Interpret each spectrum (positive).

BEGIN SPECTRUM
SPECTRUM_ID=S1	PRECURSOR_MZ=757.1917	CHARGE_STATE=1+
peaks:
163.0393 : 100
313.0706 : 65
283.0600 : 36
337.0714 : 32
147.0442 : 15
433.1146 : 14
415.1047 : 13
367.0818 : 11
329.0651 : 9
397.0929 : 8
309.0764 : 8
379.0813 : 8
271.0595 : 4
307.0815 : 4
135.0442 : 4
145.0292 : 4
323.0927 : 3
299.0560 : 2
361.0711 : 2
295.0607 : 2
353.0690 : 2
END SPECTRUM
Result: Tentative formulas, best first: C43H33O13+ (score 0.54, explains 100%). Top candidate: [M+H]+ of C43H32O13. If C43H33O13+: main product ions: 433.1146 C21H21O10+, 415.1047 C21H19O9+, 397.0929 C21H17O8+, 379.0813 C21H15O7+, 367.0818 C20H15O7+, 337.0714 C19H13O6+, 329.0651 C17H13O7+, 313.0706 C17H13O6+, 309.0764 C18H13O5+, 307.0815 C15H15O7+, 283.0600 C16H11O5+, 271.0595 C15H11O5+, 163.0393 C9H7O3+, 147.0442 C9H7O2+. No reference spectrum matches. RT 2.7 min.

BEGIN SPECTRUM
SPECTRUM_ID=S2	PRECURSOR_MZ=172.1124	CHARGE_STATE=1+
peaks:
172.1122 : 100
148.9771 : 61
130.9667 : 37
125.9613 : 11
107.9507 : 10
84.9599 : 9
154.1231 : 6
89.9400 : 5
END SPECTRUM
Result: Reads as inorganic or metal-containing ion. Confidence 0.80. RT 2.0 min.

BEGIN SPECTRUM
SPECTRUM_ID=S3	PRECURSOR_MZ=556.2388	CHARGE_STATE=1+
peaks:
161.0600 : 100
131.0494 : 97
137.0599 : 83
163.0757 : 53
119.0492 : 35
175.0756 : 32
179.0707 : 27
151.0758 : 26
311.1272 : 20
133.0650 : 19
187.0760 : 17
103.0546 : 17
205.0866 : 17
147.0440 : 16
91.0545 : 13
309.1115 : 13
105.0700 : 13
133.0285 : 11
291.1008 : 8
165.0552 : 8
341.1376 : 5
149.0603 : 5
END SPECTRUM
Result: [M+NH4]+ of C26H34O12; a weak lead is COc1cc(C(OC2OC(CO)C(O)C(O)C2O)C(CO)Oc2ccc(C=CCO)cc2OC)ccc1O or something close to it. Confidence 0.53. RT 2.0 min.
Assigned peaks: 291.1008: C19H15O3+ | 205.0866: C12H13O3+ | 187.0760: C12H11O2+ | 179.0707: C10H11O3+ | 175.0756: C11H11O2+ | 165.0552: C9H9O3+ | 163.0757: C10H11O2+ | 161.0600: C10H9O2+ | 151.0758: C9H11O2+ | 149.0603: C9H9O2+ | 147.0440: C9H7O2+ | 137.0599: C8H9O2+ | 133.0650: C9H9O+ | 133.0285: C8H5O2+ | 131.0494: C9H7O+ | 119.0492: C8H7O+ | 105.0700: C8H9+ | 103.0546: C8H7+ | 91.0545: C7H7+
Candidates for C26H34O12 [M+NH4]+, with the chance of each: Citrusin A, COc1cc(C=CCO)ccc1OC(CO)C(O)c1ccc(OC2OC(CO)C(O)C(O)C2O)c(OC)c1 30% | COc1ccc(C(OC2OC(CO)C(O)C(O)C2O)C(CO)Oc2ccc(C=CCO)cc2OC)cc1O 13% | COc1cc(C(OC2OC(CO)C(O)C(O)C2O)C(CO)Oc2ccc(C=CCO)cc2OC)ccc1O 11% | COc1cc(C(O)C(CO)Oc2ccc(C=CCOC3OC(CO)C(O)C(O)C3O)cc2OC)ccc1O 7% | COc1cc(C(O)C(COC2OC(CO)C(O)C(O)C2O)Oc2ccc(C=CCO)cc2OC)ccc1O 7% | other 32%

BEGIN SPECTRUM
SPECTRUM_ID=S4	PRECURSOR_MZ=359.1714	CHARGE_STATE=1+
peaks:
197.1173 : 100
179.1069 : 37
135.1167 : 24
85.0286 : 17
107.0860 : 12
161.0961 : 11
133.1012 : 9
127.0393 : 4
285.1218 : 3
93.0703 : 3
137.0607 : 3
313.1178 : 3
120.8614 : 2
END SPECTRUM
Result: [M+H]+ of C17H26O8; a weak lead is CC1(C)CC(OC2OC(CO)C(O)C(O)C2O)CC2(C)OC(=O)C=C12 or something close to it. Class: Organooxygen compounds. Confidence 0.61. RT 2.0 min.
Assigned peaks: 197.1173: C11H17O3+ | 179.1069: C11H15O2+ | 161.0961: C11H13O+ | 135.1167: C10H15+ | 133.1012: C10H13+ | 107.0860: C8H11+ | 85.0286: C4H5O2+
Candidates for C17H26O8 [M+H]+, with the chance of each: CC1(C)CC(OC2OC(CO)C(O)C(O)C2O)CC2(C)OC(=O)C=C12 61% | other 39%

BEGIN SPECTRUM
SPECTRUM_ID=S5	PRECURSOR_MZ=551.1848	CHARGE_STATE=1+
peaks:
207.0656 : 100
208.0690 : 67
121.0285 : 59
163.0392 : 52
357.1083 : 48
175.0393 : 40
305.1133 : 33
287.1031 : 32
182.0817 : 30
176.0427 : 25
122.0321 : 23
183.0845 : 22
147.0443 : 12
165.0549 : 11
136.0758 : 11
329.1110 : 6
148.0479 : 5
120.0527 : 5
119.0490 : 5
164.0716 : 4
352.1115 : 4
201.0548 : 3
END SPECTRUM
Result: C25H31N2O12+; most likely C25H30N2O12 as [M+H]+. No structure assigned. A better scan would help confirm this. Confidence 0.76. RT 2.6 min.
Assigned peaks: 357.1083: C18H17N2O6+ | 305.1133: C15H17N2O5+ | 287.1031: C15H15N2O4+ | 207.0656: C11H11O4+ | 182.0817: C9H12NO3+ | 175.0393: C10H7O3+ | 165.0549: C9H9O3+ | 164.0716: C9H10NO2+ | 163.0392: C9H7O3+ | 147.0443: C9H7O2+ | 136.0758: C8H10NO+ | 121.0285: C7H5O2+ | 119.0490: C8H7O+

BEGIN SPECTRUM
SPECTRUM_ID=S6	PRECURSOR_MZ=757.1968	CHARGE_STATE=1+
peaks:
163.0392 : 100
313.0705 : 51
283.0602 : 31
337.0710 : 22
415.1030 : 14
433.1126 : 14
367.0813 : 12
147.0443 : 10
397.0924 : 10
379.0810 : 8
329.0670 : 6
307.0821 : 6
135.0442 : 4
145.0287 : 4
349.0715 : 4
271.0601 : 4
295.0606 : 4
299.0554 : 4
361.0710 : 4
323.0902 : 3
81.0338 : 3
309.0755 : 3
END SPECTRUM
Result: [M+H]+ of C36H36O18; a weak lead is O=C(C=Cc1ccc(O)c(O)c1)OCC1OC(OC2C(c3c(O)cc4oc(-c5ccc(O)cc5)cc(=O)c4c3O)OC(CO)C(O)C2O)C(O)C(O)C1O or something close to it. Class: Flavonoids. Confidence 0.53. RT 2.6 min.
Assigned peaks: 433.1126: C21H21O10+ | 415.1030: C21H19O9+ | 397.0924: C21H17O8+ | 379.0810: C21H15O7+ | 367.0813: C20H15O7+ | 349.0715: C20H13O6+ | 337.0710: C19H13O6+ | 329.0670: C17H13O7+ | 313.0705: C17H13O6+ | 307.0821: C15H15O7+ | 283.0602: C16H11O5+ | 163.0392: C9H7O3+ | 147.0443: C9H7O2+ | 145.0287: C9H5O2+ | 135.0442: C8H7O2+
Candidates for C36H36O18 [M+H]+, with the chance of each: O=C(C=Cc1ccc(O)c(O)c1)OCC1OC(OC2C(c3c(O)cc4oc(-c5ccc(O)cc5)cc(=O)c4c3O)OC(CO)C(O)C2O)C(O)C(O)C1O 23% | Isovitexin 7-O-(6'''-caffeoyl)-glucopyranoside, O=C(C=Cc1ccc(O)c(O)c1)OCC1OC(Oc2cc3oc(-c4ccc(O)cc4)cc(=O)c3c(O)c2C2OC(CO)C(O)C(O)C2O)C(O)C(O)C1O 8% | other 69%

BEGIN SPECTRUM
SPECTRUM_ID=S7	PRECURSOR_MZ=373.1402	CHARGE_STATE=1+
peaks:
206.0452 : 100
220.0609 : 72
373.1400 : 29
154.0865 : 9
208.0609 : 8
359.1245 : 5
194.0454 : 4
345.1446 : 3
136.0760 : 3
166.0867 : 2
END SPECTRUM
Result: Ion formula probably C19H21N2O6+. Confidence 0.83. RT 2.7 min.
Assigned peaks: 373.1400: C19H21N2O6+ (precursor) | 359.1245: C18H19N2O6+ | 220.0609: C11H10NO4+ | 208.0609: C10H10NO4+ | 206.0452: C10H8NO4+ | 154.0865: C8H12NO2+

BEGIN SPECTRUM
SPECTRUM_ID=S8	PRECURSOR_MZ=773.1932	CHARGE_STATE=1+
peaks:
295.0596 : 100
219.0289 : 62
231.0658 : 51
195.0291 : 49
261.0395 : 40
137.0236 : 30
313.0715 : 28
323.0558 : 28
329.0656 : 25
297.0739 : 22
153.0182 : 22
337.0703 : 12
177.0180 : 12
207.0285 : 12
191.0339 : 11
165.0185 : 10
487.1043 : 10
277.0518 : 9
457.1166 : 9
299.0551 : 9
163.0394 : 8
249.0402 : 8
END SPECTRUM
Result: C36H37O19+; most likely C36H36O19 as [M+H]+. No structure assigned. Confidence 0.80. RT 2.0 min.
Assigned peaks: 487.1043: C27H19O9+ | 337.0703: C19H13O6+ | 329.0656: C17H13O7+ | 323.0558: C18H11O6+ | 313.0715: C17H13O6+ | 299.0551: C16H11O6+ | 295.0596: C17H11O5+ | 261.0395: C13H9O6+ | 249.0402: C12H9O6+ | 231.0658: C13H11O4+ | 219.0289: C11H7O5+ | 207.0285: C10H7O5+ | 195.0291: C9H7O5+ | 191.0339: C10H7O4+ | 177.0180: C9H5O4+ | 165.0185: C8H5O4+ | 163.0394: C9H7O3+ | 153.0182: C7H5O4+ | 137.0236: C7H5O3+

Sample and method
Organism or sample type: Cucumis melo (melon)
Acquired on: Q Exactive
Time: 5 days
Material: leaves
Treatment: Bacillus subtilis triple mutant alone
Study: bacterized leaves
MassIVE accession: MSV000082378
